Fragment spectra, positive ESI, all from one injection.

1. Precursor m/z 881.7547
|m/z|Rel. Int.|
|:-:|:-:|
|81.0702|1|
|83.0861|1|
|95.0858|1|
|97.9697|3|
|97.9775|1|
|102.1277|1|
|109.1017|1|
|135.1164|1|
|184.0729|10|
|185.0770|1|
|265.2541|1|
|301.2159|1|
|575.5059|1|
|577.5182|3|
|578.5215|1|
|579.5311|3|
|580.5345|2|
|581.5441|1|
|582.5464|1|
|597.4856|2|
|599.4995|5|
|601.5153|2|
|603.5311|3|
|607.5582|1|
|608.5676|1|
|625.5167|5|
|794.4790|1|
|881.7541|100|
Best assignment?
Low-mass fragments fit 135.1164 C10H15+, 109.1017 C8H13+, 102.1277 C6H16N+, 95.0858 C7H11+, 83.0861 C6H11+, 81.0702 C6H9+. Observed at 13.7 min. Collision energy 25.

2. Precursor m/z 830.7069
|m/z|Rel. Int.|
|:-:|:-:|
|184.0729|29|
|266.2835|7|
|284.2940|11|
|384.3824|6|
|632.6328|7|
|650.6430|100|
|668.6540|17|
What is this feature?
A weak lead: HexCer 42:0;O3, C48H95NO9, [M+H]+. Observed at 13.5 min. Collision energy 25.
Fragment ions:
  m/z 668.6540 C42H86NO4+
  m/z 650.6430 C42H84NO3+
  m/z 632.6328 C42H82NO2+
  m/z 284.2940 C18H38NO+
  m/z 266.2835 C18H36N+
  m/z 184.0729 C9H12O4+•

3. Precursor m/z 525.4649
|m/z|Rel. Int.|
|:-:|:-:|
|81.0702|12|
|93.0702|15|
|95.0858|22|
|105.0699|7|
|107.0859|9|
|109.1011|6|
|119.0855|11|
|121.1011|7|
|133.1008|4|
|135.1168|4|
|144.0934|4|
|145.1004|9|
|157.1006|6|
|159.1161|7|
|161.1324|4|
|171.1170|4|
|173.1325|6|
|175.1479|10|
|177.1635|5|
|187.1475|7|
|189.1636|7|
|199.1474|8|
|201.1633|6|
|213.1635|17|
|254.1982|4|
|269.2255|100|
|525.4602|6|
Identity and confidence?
Composition C36H61O2+; not identified further. Observed at 13.6 min. Collision energy 25.

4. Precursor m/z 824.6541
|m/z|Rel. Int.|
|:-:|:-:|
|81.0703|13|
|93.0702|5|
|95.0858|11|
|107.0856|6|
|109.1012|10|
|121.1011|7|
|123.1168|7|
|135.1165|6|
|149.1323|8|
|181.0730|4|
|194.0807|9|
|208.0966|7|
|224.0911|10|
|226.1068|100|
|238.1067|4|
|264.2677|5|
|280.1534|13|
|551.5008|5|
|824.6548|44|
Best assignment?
Low-mass fragments fit 149.1323 C11H17+, 135.1165 C10H15+, 123.1168 C9H15+, 121.1011 C9H13+, 109.1012 C8H13+, 107.0856 C8H11+, 95.0858 C7H11+, 81.0703 C6H9+. Observed at 13.5 min. Collision energy 25.

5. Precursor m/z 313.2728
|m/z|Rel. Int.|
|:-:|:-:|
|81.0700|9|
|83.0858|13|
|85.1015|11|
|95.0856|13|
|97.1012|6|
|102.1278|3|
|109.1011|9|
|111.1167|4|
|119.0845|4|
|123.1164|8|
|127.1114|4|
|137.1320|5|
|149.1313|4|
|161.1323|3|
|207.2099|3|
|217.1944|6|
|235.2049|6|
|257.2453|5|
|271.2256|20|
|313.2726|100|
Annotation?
Composition C19H37O3+; not identified further. Possibly formed in the source. Observed at 13.5 min. Collision energy 25.
Fragment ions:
  m/z 313.2726 C19H37O3+ precursor
  m/z 161.1323 C12H17+
  m/z 137.1320 C10H17+
  m/z 127.1114 C8H15O+
  m/z 123.1164 C9H15+
  m/z 111.1167 C8H15+
  m/z 109.1011 C8H13+
  m/z 97.1012 C7H13+
  m/z 95.0856 C7H11+
  m/z 85.1015 C6H13+
  m/z 83.0858 C6H11+
  m/z 81.0700 C6H9+

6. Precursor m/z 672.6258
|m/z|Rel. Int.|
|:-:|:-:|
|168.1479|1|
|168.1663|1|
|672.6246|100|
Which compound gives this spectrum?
Composition C42H83NNaO3+; not identified further. This ion alone may not settle the call. Observed at 13.6 min. Collision energy 25.

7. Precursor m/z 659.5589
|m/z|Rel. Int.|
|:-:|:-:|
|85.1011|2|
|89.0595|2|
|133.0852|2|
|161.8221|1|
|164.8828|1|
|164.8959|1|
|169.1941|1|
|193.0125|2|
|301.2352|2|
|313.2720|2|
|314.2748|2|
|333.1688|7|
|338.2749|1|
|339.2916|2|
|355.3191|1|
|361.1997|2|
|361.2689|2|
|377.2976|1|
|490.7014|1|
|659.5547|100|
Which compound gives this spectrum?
Low-mass fragments fit 89.0595 C4H9O2+, 85.1011 C6H13+. Observed at 13.6 min. Collision energy 25.

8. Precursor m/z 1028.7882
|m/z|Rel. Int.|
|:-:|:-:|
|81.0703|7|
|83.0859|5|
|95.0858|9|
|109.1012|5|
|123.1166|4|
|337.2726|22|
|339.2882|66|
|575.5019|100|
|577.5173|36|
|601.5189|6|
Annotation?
Low-mass fragments fit 109.1012 C8H13+, 95.0858 C7H11+, 81.0703 C6H9+. Observed at 13.6 min. Collision energy 25.

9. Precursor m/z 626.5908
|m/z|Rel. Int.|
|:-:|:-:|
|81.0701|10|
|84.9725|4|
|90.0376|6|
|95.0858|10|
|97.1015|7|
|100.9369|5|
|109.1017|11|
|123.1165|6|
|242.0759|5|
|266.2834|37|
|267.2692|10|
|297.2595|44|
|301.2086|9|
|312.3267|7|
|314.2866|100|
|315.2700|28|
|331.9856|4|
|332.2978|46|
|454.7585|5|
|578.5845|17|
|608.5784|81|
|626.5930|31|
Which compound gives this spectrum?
C39H80NO2S+; most likely C39H79NO2S as [M+H]+. No structure assigned. Observed at 13.5 min. Collision energy 25.

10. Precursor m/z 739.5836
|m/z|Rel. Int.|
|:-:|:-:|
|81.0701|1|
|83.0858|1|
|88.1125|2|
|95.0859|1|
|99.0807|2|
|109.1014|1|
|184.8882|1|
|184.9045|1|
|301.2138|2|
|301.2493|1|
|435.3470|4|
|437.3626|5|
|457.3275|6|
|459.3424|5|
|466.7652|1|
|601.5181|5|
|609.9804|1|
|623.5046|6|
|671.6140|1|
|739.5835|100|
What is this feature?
Composition C45H80NaO6+; not identified further. This ion alone may not settle the call. Observed at 13.6 min. Collision energy 25.
Fragment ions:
  m/z 739.5835 C45H80NaO6+ precursor
  m/z 623.5046 C39H68NaO4+
  m/z 301.2138 C18H30NaO2+
  m/z 109.1014 C8H13+
  m/z 99.0807 C6H11O+
  m/z 95.0859 C7H11+
  m/z 83.0858 C6H11+
  m/z 81.0701 C6H9+

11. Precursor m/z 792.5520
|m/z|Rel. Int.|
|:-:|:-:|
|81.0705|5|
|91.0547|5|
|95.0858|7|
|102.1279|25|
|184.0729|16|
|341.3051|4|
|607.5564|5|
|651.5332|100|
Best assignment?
Composition C45H79NO8P+; not identified further. Observed at 13.6 min. Collision energy 25.

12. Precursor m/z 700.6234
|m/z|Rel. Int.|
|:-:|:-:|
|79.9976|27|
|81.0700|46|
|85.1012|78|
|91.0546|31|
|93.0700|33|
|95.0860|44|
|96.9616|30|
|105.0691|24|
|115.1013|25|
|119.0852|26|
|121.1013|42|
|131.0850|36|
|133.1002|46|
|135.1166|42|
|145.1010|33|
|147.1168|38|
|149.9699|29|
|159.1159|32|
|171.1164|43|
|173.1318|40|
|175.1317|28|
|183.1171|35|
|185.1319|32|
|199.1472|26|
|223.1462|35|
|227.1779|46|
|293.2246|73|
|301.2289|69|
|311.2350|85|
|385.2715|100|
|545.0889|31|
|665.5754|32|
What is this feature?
Ion formula probably C45H82NO4+. Observed at 13.7 min. Collision energy 25.

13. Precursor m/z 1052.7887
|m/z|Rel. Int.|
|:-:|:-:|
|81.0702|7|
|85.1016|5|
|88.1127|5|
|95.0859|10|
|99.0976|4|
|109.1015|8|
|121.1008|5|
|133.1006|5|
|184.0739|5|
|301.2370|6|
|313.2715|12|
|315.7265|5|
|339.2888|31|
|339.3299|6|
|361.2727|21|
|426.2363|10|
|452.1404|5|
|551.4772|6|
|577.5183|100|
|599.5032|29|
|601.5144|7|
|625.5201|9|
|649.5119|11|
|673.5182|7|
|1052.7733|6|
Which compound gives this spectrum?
Low-mass fragments fit 121.1008 C9H13+, 109.1015 C8H13+, 95.0859 C7H11+, 88.1127 C5H14N+, 81.0702 C6H9+. Observed at 13.5 min. Collision energy 25.

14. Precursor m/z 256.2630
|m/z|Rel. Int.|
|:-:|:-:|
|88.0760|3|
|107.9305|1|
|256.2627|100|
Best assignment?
Ion formula probably C16H34NO+. This scan alone may not settle the call. Observed at 13.5 min. Collision energy 25.
Fragment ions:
  m/z 256.2627 C16H34NO+ precursor
  m/z 88.0760 C4H10NO+

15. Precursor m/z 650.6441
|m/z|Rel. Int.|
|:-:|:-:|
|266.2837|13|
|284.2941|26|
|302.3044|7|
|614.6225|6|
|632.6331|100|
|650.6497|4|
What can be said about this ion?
A weak lead: Cer 42:1;O2, C42H83NO3, [M+H]+. Observed at 13.7 min. Collision energy 25.
Fragment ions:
  m/z 650.6497 C42H84NO3+ precursor
  m/z 632.6331 C42H82NO2+
  m/z 614.6225 C42H80NO+
  m/z 284.2941 C18H38NO+
  m/z 266.2837 C18H36N+

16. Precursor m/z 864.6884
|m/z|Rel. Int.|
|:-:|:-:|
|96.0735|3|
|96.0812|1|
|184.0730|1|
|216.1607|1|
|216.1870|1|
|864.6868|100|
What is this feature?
Composition C49H95NNaO9+; not identified further. This ion alone may not settle the call. Observed at 13.6 min. Collision energy 25.

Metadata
Organism: Mus musculus
Mass spectrometer: Thermo Q Exactive Plus Orbitrap
Treatment: 24 h fasting then N-acetylcysteine
Material: liver
Time: 3 h NAC
Method: positive mode, reversed phase C18
Genotype: wild type
Sample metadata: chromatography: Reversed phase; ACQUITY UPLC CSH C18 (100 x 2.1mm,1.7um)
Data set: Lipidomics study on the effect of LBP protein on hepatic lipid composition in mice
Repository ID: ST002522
